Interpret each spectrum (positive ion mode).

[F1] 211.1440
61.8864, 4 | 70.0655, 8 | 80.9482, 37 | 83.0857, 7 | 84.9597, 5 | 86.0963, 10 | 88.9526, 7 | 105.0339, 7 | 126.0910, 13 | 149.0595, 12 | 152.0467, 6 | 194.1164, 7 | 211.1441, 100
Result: Likely formula C11H18N2O2 ([M+H]+, ion C11H19N2O2+). Retention 29 s.

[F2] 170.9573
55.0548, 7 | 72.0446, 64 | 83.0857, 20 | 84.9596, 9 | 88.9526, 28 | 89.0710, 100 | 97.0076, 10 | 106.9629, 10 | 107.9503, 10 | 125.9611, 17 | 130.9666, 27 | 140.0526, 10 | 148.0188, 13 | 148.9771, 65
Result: No confident formula. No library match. Retention 80 s.

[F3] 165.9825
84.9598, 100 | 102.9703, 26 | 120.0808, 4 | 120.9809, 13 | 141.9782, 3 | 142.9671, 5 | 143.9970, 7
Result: Reads as inorganic or metal-containing ion. (p = 0.80). Retention 108 s.

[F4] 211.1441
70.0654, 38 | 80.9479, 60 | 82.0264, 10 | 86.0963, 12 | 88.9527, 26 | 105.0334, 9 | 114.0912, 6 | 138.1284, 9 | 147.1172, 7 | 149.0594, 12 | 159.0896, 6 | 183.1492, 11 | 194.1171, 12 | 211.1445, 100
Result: Ion formula C11H19N2O2+; adduct and structure open. Retention 144 s.

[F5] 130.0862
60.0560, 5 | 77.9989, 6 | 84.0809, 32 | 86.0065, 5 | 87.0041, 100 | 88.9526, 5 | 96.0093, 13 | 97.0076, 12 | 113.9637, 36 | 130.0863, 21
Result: Ion formula probably C6H12NO2+. Much of the strong signal is not assigned to this ion. Retention 162 s.

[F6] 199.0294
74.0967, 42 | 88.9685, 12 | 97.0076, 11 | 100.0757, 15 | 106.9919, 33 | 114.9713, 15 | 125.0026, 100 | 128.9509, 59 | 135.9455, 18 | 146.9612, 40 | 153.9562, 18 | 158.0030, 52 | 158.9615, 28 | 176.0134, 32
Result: No confident formula. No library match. Retention 216 s.

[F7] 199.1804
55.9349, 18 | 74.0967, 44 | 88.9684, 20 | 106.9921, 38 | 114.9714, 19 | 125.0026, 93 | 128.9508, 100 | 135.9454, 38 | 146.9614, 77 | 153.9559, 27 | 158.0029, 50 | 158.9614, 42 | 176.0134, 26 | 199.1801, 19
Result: Ion formula probably C11H23N2O+. This ion alone may not settle the call. Much of the strong signal is not assigned to this ion. Retention 219 s.

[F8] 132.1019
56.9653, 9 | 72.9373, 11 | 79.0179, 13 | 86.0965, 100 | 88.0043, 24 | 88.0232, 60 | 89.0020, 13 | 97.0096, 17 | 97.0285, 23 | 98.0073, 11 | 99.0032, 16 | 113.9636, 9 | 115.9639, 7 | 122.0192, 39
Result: Tentatively Leucine, CC(C)CC(N)C(=O)O or a related isomer (C6H13NO2, [M+H]+). Much of the strong signal is not assigned to this ion. Retention 224 s.

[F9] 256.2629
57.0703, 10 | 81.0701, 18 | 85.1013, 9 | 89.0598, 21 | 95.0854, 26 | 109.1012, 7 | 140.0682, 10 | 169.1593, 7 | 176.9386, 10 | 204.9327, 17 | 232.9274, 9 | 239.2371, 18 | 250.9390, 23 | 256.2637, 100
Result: Ion formula probably C16H34NO+. Retention 318 s.

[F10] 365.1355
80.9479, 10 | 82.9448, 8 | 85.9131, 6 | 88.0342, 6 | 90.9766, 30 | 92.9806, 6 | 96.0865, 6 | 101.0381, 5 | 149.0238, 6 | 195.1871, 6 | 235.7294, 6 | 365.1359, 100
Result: Ion formula C20H22NaO5+; adduct and structure open. This ion alone may not settle the call. Retention 392 s.

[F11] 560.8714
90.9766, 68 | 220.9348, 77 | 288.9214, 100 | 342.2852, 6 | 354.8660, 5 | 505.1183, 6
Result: Reads as inorganic or metal-containing ion. (p = 0.80). Retention 410 s.

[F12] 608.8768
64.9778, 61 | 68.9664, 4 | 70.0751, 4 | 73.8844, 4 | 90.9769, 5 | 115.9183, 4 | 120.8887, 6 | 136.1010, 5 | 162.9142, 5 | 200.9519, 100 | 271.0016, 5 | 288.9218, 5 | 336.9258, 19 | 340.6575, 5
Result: Reads as inorganic or metal-containing ion. (p = 0.80). Retention 436 s.

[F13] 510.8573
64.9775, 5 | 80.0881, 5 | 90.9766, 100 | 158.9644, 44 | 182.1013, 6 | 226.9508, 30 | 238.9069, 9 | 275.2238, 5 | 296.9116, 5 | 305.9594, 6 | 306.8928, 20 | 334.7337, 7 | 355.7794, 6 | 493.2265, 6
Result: Reads as inorganic or metal-containing ion. (p = 0.80). Retention 490 s.

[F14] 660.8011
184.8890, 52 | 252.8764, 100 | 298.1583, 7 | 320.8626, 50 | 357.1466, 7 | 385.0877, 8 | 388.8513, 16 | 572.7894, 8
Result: Reads as inorganic or metal-containing ion. (p = 0.80). Retention 493 s.

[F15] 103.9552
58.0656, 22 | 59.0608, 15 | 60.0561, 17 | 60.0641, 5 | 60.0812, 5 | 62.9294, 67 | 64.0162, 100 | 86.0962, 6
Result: No confident formula. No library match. Retention 541 s.

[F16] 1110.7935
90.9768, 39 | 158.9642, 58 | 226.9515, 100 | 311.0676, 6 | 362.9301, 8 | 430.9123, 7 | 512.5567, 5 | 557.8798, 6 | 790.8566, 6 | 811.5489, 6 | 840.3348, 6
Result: Likely salt cluster ion: C16H12O28F6Na15+. (p = 0.89). Retention 543 s.

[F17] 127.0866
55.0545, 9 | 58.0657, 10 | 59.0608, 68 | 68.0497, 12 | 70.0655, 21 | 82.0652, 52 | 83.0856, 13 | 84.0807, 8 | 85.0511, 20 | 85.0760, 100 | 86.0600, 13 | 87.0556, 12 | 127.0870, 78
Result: Likely formula C6H10N2O ([M+H]+, ion C6H11N2O+). (p = 0.74). Retention 562 s.
Fragment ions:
55.0545 C4H7+ (C2H4N2O lost)
58.0657 C3H8N+ (C3H3NO lost)
59.0608 C2H7N2+ (C4H4O lost)
68.0497 C4H6N+ (C2H5NO lost)
70.0655 C4H8N+ (C2H3NO lost)
82.0652 C5H8N+ (CH3NO lost)
84.0807 C5H10N+ (HNCO lost)
85.0760 C4H9N2+ (C2H2O lost)
86.0600 C4H8NO+ (C2H3N lost)
87.0556 C3H7N2O+ (C3H4 lost)
127.0870 C6H11N2O+ (precursor)

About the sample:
Instrument: Q Exactive
Run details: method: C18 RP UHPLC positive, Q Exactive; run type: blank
Study: Neurogerm Core buffer-stored samples.
MassIVE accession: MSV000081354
